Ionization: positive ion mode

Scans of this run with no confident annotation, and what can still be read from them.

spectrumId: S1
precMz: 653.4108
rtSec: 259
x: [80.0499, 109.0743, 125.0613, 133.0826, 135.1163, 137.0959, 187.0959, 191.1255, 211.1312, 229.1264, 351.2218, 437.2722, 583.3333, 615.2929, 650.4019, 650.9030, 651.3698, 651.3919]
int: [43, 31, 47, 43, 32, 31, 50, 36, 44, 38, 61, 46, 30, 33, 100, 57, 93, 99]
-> Fragments with one fitting formula: 137.0959 C9H13O+, 135.1163 C10H15+, 80.0499 C5H6N+.

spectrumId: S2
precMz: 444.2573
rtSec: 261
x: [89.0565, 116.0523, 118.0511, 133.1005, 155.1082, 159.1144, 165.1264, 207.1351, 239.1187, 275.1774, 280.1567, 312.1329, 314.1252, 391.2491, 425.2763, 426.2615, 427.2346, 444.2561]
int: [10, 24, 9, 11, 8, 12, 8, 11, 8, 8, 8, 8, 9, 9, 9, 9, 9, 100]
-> Fragments with one fitting formula: 133.1005 C10H13+.

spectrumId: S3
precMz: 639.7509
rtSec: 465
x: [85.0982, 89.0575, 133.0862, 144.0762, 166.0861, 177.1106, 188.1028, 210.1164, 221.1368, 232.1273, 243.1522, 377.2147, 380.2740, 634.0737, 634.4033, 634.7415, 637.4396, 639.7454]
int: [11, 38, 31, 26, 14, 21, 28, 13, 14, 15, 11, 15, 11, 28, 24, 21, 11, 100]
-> Fragments with one fitting formula: 144.0762 C5H10N3O2+, 133.0862 C6H13O3+.

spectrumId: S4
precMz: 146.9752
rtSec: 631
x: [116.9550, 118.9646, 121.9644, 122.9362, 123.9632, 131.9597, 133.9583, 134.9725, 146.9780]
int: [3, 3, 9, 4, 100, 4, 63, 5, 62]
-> Likely inorganic or metal-containing ion. Confidence 0.80.
